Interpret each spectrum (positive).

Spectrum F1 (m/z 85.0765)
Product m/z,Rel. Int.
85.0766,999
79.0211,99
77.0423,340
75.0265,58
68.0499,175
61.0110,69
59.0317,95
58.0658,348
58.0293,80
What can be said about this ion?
Losses from the precursor: NH3 to 68.0499, HCN to 58.0658. Small ions: 68.0499 C4H6N+. RT = 11.9 min

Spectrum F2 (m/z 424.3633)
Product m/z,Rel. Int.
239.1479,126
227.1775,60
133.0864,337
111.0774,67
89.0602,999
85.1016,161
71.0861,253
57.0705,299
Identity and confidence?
Tentatively Laureth-5, CCCCCCCCCCCCOCCOCCOCCOCCOCCO or a related isomer (C22H46O6, [M+NH4]+). RT = 11.9 min.
Possible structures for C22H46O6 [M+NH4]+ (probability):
- Laureth-5, CCCCCCCCCCCCOCCOCCOCCOCCOCCO (67%)
- CCCCCC(C)CCCCCOCCOCCOCCOCCOCCO (7%)
- CCCCCCCCC(C)CCOCCOCCOCCOCCOCCO (6%)
- CCCCCCC(C)CCCCOCCOCCOCCOCCOCCO (3%)
- other (17%)
Peak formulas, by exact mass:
- 57.0705 C4H9+
- 71.0861 C5H11+
- 85.1016 C6H13+

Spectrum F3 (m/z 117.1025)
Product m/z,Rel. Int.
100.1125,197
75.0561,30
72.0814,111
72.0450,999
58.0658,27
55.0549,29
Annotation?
Likely formula C5H12N2O ([M+H]+, ion C5H13N2O+). RT = 12.1 min.
Peak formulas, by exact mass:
- 72.0450 C3H6NO+ (C2H7N lost)
- 72.0814 C4H10N+ (CH3NO lost)

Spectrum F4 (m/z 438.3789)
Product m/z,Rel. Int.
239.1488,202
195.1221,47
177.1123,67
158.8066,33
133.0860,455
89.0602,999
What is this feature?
Likely formula C23H48O6 ([M+NH4]+, ion C23H52NO6+). Class: Organooxygen compounds. RT = 12.1 min.
Possible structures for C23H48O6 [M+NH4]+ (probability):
- 2-[2-[2-[2-(2-tridecoxyethoxy)ethoxy]ethoxy]ethoxy]ethanol, CCCCCCCCCCCCCOCCOCCOCCOCCOCCO (13%)
- CCCCCCCCCCCC(C)OCCOCCOCCOCCOCCO (in silico) (8%)
- CCCCCCCC(CCCCC)OCCOCCOCCOCCOCCO (3%)
- other (76%)
Peak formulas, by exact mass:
- 195.1221 C8H19O5+
- 239.1488 C10H23O6+

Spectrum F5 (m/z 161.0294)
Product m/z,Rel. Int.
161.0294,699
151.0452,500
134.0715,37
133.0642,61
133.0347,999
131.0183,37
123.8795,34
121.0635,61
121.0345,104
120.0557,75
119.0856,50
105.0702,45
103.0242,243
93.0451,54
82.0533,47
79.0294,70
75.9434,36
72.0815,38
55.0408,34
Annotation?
Losses from the precursor: CO to 133.0347. RT = 12.2 min

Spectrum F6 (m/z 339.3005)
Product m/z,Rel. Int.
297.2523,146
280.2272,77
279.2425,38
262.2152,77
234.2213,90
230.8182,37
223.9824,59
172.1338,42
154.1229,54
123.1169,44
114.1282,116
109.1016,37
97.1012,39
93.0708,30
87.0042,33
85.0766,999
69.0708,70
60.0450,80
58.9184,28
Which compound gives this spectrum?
Best ion formula, uncertain: C20H39N2O2+. RT = 12.2 min.
Peak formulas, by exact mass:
- 60.0450 C2H6NO+
- 69.0708 C5H9+
- 85.0766 C4H9N2+
- 114.1282 C7H16N+
- 123.1169 C9H15+
- 154.1229 C9H16NO+
- 172.1338 C9H18NO2+
- 234.2213 C16H28N+
- 280.2272 C17H30NO2+ (C3H9N lost)

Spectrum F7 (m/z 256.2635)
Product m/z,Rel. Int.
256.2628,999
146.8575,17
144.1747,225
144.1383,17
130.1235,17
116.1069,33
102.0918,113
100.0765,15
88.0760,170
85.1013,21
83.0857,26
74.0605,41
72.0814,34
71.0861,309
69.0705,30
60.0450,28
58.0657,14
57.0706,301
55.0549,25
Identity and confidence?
Likely Palmitamide, CCCCCCCCCCCCCCCC(N)=O or a close isomer (C16H33NO, [M+H]+). RT = 12.2 min.
Possible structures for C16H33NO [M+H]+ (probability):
- Palmitamide, CCCCCCCCCCCCCCCC(N)=O (84%)
- other (16%)
Peak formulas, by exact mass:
- 55.0549 C4H7+
- 57.0706 C4H9+
- 58.0657 C3H8N+
- 60.0450 C2H6NO+
- 69.0705 C5H9+
- 71.0861 C5H11+
- 72.0814 C4H10N+
- 74.0605 C3H8NO+
- 83.0857 C6H11+
- 85.1013 C6H13+
- 88.0760 C4H10NO+
- 100.0765 C5H10NO+
- 102.0918 C5H12NO+
- 116.1069 C6H14NO+
- 130.1235 C7H16NO+
- 144.1383 C8H18NO+
- 144.1747 C9H22N+
- 256.2628 C16H34NO+ (precursor)

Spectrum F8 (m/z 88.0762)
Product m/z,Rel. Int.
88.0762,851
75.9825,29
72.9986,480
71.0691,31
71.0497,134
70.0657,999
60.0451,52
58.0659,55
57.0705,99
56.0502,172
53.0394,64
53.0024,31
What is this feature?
Losses from the precursor: NH3 to 71.0497, H2O to 70.0657, CH4O to 56.0502. Small ions: 71.0497 C4H7O+. RT = 12.2 min

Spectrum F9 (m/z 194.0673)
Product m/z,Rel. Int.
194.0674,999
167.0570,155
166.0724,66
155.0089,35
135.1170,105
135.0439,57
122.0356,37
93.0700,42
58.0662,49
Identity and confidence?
Likely formula C7H7N5O2 ([M+H]+, ion C7H8N5O2+). RT = 12.3 min

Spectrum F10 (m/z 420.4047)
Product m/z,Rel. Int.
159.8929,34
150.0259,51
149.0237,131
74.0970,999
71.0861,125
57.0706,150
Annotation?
Small ions: 74.0970 C4H12N+, 71.0861 C5H11+. RT = 12.5 min

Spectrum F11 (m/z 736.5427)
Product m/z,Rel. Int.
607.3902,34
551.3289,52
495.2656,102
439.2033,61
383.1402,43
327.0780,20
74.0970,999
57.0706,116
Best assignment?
Formula candidates: C46H75NO4P+ (87% of fragment height). Small ions: 74.0970 C4H12N+. RT = 12.8 min

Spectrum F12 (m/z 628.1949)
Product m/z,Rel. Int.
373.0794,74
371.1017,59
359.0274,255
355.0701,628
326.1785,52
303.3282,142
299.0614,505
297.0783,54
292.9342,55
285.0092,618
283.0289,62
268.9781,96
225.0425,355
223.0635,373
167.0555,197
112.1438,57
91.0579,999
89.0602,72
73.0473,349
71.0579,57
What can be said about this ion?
Reads as siloxane background ion. RT = 12.8 min

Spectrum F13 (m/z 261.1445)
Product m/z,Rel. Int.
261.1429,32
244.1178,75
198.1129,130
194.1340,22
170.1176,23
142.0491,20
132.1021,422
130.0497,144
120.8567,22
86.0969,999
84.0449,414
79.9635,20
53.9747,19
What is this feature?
Tentatively 2-[[(4S)-4-amino-4-carboxybutanoyl]amino]hexanoic acid, CCCCC(NC(=O)CCC(N)C(=O)O)C(=O)O or a related isomer (C11H20N2O5, [M+H]+). RT = 12.8 min.
Possible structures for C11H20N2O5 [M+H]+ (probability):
- gamma-Glutamylleucine, CC(C)CC(NC(=O)CCC(N)C(=O)O)C(=O)O (30%)
- gamma-Glu-Ile, CCC(C)C(NC(=O)CCC(N)C(=O)O)C(=O)O (15%)
- 2-[[(4S)-4-amino-4-carboxybutanoyl]amino]hexanoic acid, CCCCC(NC(=O)CCC(N)C(=O)O)C(=O)O (8%)
- other (47%)
Peak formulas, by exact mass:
- 84.0449 C4H6NO+
- 86.0969 C5H12N+
- 130.0497 C5H8NO3+
- 132.1021 C6H14NO2+
- 198.1129 C10H16NO3+ (CH5NO2 lost)
- 244.1178 C11H18NO5+ (NH3 lost)
- 261.1429 C11H21N2O5+ (precursor)

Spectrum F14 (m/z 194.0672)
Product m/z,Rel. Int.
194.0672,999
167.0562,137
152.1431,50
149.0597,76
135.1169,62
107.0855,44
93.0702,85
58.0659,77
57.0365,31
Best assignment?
Losses from the precursor: HCN to 167.0562. Small ions: 167.0562 C6H7N4O2+. RT = 12.9 min

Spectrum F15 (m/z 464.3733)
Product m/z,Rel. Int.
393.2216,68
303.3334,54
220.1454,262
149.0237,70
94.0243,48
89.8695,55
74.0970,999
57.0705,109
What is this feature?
Best ion formula, uncertain: C28H50NO4+. RT = 13.1 min.
Peak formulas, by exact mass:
- 57.0705 C4H9+
- 74.0970 C4H12N+
- 149.0237 C8H5O3+
- 220.1454 C14H20O2+•

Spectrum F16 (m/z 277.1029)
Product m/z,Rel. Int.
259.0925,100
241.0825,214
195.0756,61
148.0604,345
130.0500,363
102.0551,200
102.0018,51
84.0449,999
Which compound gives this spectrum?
[M+H]+ of C10H16N2O7; best candidate, uncertain: .gamma.-Glutamyl-L-glutamic Acid, NC(CCC(=O)NC(CCC(=O)O)C(=O)O)C(=O)O. RT = 13.3 min.
Possible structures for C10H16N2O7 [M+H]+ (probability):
- .gamma.-Glutamyl-L-glutamic Acid, NC(CCC(=O)NC(CCC(=O)O)C(=O)O)C(=O)O (56%)
- Glu-glu, NC(CCC(=O)O)C(=O)NC(CCC(=O)O)C(=O)O (5%)
- other (39%)
Peak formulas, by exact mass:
- 84.0449 C4H6NO+
- 102.0551 C4H8NO2+
- 130.0500 C5H8NO3+
- 148.0604 C5H10NO4+
- 241.0825 C10H13N2O5+ (2 H2O lost)
- 259.0925 C10H15N2O6+ (H2O lost)

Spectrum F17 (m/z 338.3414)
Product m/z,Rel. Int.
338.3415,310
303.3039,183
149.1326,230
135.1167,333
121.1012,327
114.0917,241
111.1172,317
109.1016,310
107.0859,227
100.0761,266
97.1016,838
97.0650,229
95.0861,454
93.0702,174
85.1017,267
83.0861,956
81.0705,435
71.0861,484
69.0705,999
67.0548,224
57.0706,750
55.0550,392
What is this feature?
Likely the lipid FA 22:1 amide (C22H43NO, [M+H]+). RT = 13.4 min.
Peak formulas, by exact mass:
- 55.0550 C4H7+
- 57.0706 C4H9+
- 67.0548 C5H7+
- 69.0705 C5H9+
- 71.0861 C5H11+
- 81.0705 C6H9+
- 83.0861 C6H11+
- 85.1017 C6H13+
- 93.0702 C7H9+
- 95.0861 C7H11+
- 97.0650 C6H9O+
- 97.1016 C7H13+
- 100.0761 C5H10NO+
- 107.0859 C8H11+
- 109.1016 C8H13+
- 111.1172 C8H15+
- 114.0917 C6H12NO+
- 121.1012 C9H13+
- 135.1167 C10H15+
- 149.1326 C11H17+
- 338.3415 C22H44NO+ (precursor)

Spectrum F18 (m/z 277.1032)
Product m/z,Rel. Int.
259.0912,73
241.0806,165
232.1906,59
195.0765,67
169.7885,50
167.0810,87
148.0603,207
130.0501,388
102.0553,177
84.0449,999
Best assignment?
[M+H]+ of C10H16N2O7; best candidate, uncertain: .gamma.-Glutamyl-L-glutamic Acid, NC(CCC(=O)NC(CCC(=O)O)C(=O)O)C(=O)O. RT = 13.9 min.
Possible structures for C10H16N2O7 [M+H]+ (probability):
- .gamma.-Glutamyl-L-glutamic Acid, NC(CCC(=O)NC(CCC(=O)O)C(=O)O)C(=O)O (56%)
- Glu-glu, NC(CCC(=O)O)C(=O)NC(CCC(=O)O)C(=O)O (5%)
- other (39%)
Peak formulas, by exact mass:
- 84.0449 C4H6NO+
- 102.0553 C4H8NO2+
- 130.0501 C5H8NO3+
- 148.0603 C5H10NO4+
- 167.0810 C8H11N2O2+
- 195.0765 C9H11N2O3+ (CH6O4 lost)

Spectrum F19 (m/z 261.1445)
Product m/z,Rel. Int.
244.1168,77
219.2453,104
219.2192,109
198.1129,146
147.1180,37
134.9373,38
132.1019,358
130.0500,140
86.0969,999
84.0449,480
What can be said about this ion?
Tentatively 2-[[(4S)-4-amino-4-carboxybutanoyl]amino]hexanoic acid, CCCCC(NC(=O)CCC(N)C(=O)O)C(=O)O or a related isomer (C11H20N2O5, [M+H]+). RT = 13.9 min.
Possible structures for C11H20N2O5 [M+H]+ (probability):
- gamma-Glutamylleucine, CC(C)CC(NC(=O)CCC(N)C(=O)O)C(=O)O (30%)
- gamma-Glu-Ile, CCC(C)C(NC(=O)CCC(N)C(=O)O)C(=O)O (15%)
- 2-[[(4S)-4-amino-4-carboxybutanoyl]amino]hexanoic acid, CCCCC(NC(=O)CCC(N)C(=O)O)C(=O)O (8%)
- other (47%)
Peak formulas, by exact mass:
- 84.0449 C4H6NO+
- 86.0969 C5H12N+
- 130.0500 C5H8NO3+
- 132.1019 C6H14NO2+
- 198.1129 C10H16NO3+ (CH5NO2 lost)

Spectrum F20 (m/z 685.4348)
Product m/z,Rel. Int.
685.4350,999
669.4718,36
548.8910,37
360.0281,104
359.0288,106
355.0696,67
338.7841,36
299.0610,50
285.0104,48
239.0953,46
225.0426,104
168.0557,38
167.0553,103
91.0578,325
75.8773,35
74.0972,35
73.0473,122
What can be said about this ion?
Reads as siloxane background ion. RT = 14.5 min

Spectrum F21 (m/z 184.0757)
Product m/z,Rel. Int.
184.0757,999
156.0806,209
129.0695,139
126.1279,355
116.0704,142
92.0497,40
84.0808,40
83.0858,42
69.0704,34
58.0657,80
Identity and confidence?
Best ion formula, uncertain: C12H10NO+. RT = 14.6 min

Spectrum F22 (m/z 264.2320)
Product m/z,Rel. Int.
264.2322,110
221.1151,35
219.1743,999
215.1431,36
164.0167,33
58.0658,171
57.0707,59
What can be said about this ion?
[M+H]+ of C17H29NO; best candidate, uncertain: 2,6-ditert-butyl-4-(ethylaminomethyl)phenol, CCNCc1cc(C(C)(C)C)c(O)c(C(C)(C)C)c1. RT = 14.6 min.
Possible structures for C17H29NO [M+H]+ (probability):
- 2,6-ditert-butyl-4-(ethylaminomethyl)phenol, CCNCc1cc(C(C)(C)C)c(O)c(C(C)(C)C)c1 (51%)
- CN(C)Cc1cc(C(C)(C)C)c(O)c(C(C)(C)C)c1 (27%)
- other (22%)
Peak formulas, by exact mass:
- 57.0707 C4H9+
- 58.0658 C3H8N+
- 219.1743 C15H23O+ (C2H7N lost)
- 264.2322 C17H30NO+ (precursor)

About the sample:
Sample origin: Synechococcus elongatus
Mass spectrometer: Q Exactive HF
Preparation in this study: Cells extracted with 20% or 80% methanol; LC-MS/MS on a Q Exactive HF.
Strain: PCC 7942
Genotype: wild type
Extract: 20% methanol
Study: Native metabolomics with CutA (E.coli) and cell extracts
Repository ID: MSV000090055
